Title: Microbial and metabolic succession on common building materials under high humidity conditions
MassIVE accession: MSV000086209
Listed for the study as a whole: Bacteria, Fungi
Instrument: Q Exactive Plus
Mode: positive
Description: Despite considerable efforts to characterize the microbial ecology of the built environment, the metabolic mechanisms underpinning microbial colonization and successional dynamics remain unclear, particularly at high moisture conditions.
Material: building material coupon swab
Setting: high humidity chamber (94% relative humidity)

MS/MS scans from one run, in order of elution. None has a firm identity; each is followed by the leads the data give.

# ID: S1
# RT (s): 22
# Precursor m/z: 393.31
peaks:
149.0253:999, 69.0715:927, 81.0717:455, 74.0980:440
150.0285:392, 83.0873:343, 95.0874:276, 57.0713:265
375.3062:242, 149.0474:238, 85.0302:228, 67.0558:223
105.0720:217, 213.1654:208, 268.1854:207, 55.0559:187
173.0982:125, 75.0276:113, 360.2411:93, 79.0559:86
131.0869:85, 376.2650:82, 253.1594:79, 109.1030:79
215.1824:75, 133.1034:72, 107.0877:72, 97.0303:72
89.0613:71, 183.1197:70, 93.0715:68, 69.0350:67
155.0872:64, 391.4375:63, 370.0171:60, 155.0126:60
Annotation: Reads as siloxane background ion. This scan alone may not settle the call.

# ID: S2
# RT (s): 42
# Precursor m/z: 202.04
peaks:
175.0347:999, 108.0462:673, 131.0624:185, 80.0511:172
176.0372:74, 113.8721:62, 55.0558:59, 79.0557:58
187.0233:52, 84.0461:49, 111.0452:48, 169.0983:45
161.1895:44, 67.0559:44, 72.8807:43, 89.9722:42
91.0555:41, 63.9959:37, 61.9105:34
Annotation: Reads as inorganic or metal-containing ion. This scan alone may not settle the call.

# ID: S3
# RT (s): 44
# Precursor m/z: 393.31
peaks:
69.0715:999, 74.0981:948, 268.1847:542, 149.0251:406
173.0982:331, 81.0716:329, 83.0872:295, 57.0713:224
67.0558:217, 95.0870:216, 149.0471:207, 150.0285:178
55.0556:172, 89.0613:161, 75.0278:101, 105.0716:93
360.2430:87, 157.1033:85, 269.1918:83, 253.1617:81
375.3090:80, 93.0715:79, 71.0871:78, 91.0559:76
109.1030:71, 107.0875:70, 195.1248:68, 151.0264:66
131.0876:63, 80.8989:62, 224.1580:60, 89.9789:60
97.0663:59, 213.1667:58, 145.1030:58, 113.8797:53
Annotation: Reads as siloxane background ion. This scan alone may not settle the call.

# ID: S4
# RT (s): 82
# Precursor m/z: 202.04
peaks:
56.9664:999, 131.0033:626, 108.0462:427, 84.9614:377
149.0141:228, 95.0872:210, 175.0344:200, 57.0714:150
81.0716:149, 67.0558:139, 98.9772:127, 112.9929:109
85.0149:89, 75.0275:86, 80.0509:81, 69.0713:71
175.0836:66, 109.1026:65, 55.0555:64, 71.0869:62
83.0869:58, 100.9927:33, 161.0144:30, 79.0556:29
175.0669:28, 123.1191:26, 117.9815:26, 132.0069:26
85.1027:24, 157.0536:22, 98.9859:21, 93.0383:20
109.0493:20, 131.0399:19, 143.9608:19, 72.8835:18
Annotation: Reads as inorganic or metal-containing ion. This scan alone may not settle the call.

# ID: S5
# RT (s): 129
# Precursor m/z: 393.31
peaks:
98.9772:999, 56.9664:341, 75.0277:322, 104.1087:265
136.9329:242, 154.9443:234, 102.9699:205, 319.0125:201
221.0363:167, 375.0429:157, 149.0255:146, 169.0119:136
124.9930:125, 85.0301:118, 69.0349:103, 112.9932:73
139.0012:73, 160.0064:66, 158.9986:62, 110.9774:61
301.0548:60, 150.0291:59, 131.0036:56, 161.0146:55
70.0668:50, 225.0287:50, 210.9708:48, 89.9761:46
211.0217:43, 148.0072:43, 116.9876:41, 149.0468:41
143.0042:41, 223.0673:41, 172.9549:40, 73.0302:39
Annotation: Reads as siloxane background ion. This scan alone may not settle the call.

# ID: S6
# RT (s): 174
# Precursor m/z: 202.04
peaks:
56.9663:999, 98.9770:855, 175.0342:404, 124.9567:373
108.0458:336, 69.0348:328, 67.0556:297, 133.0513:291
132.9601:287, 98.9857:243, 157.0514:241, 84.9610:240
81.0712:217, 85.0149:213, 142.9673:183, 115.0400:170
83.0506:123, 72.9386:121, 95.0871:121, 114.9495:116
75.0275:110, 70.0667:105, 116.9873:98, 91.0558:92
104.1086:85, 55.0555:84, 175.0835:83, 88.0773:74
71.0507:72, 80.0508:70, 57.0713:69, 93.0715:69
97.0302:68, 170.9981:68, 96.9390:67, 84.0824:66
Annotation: Reads as inorganic or metal-containing ion. This scan alone may not settle the call.

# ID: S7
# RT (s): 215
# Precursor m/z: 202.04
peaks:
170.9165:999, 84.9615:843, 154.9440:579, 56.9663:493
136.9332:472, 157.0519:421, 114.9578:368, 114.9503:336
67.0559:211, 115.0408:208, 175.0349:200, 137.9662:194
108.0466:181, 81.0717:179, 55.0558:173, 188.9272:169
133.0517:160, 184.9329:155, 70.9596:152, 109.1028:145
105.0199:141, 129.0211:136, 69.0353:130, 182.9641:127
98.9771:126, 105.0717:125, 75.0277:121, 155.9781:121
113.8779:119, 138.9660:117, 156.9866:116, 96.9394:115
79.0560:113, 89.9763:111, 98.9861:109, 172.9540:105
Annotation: Reads as inorganic or metal-containing ion. This scan alone may not settle the call.

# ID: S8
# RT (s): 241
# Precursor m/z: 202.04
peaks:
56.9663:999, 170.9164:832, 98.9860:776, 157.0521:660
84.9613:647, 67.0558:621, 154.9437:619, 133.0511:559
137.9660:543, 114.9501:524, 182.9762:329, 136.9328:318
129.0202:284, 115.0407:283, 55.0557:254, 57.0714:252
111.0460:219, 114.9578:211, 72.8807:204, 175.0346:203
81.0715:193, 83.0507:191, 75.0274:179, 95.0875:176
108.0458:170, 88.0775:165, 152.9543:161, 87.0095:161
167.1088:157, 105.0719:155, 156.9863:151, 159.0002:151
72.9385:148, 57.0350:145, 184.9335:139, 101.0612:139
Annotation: Reads as inorganic or metal-containing ion. This scan alone may not settle the call.

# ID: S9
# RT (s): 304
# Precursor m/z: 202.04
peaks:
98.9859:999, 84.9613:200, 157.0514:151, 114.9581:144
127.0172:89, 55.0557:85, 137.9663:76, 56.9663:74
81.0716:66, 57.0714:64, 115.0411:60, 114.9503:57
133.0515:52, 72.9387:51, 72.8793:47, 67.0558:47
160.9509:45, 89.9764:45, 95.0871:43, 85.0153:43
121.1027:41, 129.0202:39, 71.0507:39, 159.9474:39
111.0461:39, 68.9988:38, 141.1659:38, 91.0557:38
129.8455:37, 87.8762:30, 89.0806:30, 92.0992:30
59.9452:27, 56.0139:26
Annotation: Reads as inorganic or metal-containing ion. This scan alone may not settle the call.

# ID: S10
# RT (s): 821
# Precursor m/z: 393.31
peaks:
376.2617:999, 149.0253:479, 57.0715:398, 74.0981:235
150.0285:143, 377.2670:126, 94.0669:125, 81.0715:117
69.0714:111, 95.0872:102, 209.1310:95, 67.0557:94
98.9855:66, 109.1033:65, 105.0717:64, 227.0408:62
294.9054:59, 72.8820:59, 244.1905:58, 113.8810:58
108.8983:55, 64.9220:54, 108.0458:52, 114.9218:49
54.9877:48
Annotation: Reads as siloxane background ion. This scan alone may not settle the call.

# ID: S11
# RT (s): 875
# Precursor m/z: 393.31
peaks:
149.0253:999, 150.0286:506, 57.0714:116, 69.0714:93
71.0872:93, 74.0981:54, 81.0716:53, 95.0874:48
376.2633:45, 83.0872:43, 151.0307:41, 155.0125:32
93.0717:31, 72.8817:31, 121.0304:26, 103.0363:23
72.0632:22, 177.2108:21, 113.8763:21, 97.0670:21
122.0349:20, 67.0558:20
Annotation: Reads as siloxane background ion. This scan alone may not settle the call.
